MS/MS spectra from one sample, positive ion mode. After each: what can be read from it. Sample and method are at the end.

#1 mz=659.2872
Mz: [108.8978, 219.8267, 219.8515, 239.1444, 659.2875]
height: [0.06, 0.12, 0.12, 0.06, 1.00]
Ion formula probably C33H50NaO8P2+. Another ion of the same compound would help confirm this. tR 371 s.

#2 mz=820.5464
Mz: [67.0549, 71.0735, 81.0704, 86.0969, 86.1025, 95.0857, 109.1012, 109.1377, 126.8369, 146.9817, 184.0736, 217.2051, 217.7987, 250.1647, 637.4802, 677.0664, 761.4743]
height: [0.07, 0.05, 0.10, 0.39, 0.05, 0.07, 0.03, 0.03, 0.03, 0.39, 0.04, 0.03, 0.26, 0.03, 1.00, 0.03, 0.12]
Ion C44H80NNaO9P+, likely [M+Na]+ of C44H80NO9P; structure open. Estimated probability 0.72. tR 376 s.
Peak formulas, by exact mass: 67.0549 = C5H7+; 81.0704 = C6H9+; 86.0969 = C5H12N+; 95.0857 = C7H11+; 146.9817 = C2H5NaO4P+; 761.4743 = C41H71NaO9P+ loss of C3H9N

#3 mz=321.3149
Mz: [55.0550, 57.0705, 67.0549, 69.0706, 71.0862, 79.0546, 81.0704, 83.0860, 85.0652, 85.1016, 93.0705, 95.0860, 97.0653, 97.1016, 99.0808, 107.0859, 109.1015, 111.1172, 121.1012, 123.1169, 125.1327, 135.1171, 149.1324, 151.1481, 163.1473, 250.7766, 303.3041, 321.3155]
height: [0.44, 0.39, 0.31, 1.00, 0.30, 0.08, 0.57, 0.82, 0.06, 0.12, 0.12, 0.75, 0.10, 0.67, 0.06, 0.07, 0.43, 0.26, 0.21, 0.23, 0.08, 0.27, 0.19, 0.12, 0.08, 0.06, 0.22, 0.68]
Ion C22H41O+, likely [M+H-H2O]+ of C22H42O2; structure open. Estimated probability 0.86. tR 392 s.
Peak formulas, by exact mass: 55.0550 = C4H7+; 57.0705 = C4H9+; 67.0549 = C5H7+; 69.0706 = C5H9+; 71.0862 = C5H11+; 79.0546 = C6H7+; 81.0704 = C6H9+; 83.0860 = C6H11+; 85.0652 = C5H9O+; 85.1016 = C6H13+; 93.0705 = C7H9+; 95.0860 = C7H11+; 97.0653 = C6H9O+; 97.1016 = C7H13+; 99.0808 = C6H11O+; 107.0859 = C8H11+; 109.1015 = C8H13+; 111.1172 = C8H15+; 121.1012 = C9H13+; 123.1169 = C9H15+; 125.1327 = C9H17+; 135.1171 = C10H15+; 149.1324 = C11H17+; 151.1481 = C11H19+; 321.3155 = C22H41O+ precursor

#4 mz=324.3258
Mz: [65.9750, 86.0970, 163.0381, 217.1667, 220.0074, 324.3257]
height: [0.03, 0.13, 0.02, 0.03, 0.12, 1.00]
Ion formula probably C21H42NO+. tR 395 s.

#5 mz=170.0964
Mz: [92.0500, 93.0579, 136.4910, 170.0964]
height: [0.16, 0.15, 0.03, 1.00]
Composition C12H12N+; not identified further. Estimated probability 1.00. tR 451 s.
Peak formulas, by exact mass: 92.0500 = C6H6N+ loss of C6H6; 93.0579 = C6H7N+•; 170.0964 = C12H12N+ precursor

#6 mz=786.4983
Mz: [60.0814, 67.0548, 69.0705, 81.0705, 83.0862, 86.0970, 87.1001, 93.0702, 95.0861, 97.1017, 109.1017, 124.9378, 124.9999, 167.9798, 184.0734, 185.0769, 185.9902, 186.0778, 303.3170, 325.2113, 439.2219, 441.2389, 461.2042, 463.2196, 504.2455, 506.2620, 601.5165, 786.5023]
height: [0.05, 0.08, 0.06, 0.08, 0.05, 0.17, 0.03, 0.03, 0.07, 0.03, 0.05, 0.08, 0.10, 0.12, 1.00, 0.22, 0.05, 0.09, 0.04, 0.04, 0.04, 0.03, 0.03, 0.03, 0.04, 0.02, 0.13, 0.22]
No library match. Formula: undetermined. Low-mass fragments fit 95.0861 C7H11+, 86.0970 C5H12N+, 83.0862 C6H11+, 81.0705 C6H9+, 69.0705 C5H9+, 67.0548 C5H7+, 60.0814 C3H10N+. tR 489 s.

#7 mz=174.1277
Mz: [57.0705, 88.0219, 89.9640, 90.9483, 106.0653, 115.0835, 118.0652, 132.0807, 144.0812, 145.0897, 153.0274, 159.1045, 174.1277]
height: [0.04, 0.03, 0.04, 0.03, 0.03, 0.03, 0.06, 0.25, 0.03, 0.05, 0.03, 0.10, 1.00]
Ion C12H16N+, likely [M+H]+ of C12H15N; structure open. Estimated probability 0.79. tR 593 s.
Peak formulas, by exact mass: 57.0705 = C4H9+; 106.0653 = C7H8N+ loss of C5H8; 118.0652 = C8H8N+ loss of C4H8; 132.0807 = C9H10N+ loss of C3H6; 144.0812 = C10H10N+ loss of C2H6; 145.0897 = C10H11N+•; 159.1045 = C11H13N+•; 174.1277 = C12H16N+ precursor
Possible structures for C12H15N [M+H]+ (probability): 2,2,4-Trimethyl-1,2-dihydroquinoline, CC1=CC(C)(C)Nc2ccccc21 0.46; 3-tert-butyl-1H-indole, CC(C)(C)c1c[nH]c2ccccc12 0.06; 2-tert-butyl-3H-indole, CC(C)(C)C1=Nc2ccccc2C1 0.04; none of these 0.44

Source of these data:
The study covers: Botrytis cinerea, Bacillus subtilis
Acquired on: Q Exactive HF
Study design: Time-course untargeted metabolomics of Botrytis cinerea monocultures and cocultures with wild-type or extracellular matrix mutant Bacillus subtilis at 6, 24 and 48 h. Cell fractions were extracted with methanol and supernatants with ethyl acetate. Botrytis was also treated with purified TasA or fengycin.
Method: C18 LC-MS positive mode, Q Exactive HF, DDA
Study: Botrytis-Bacillus - Interaction
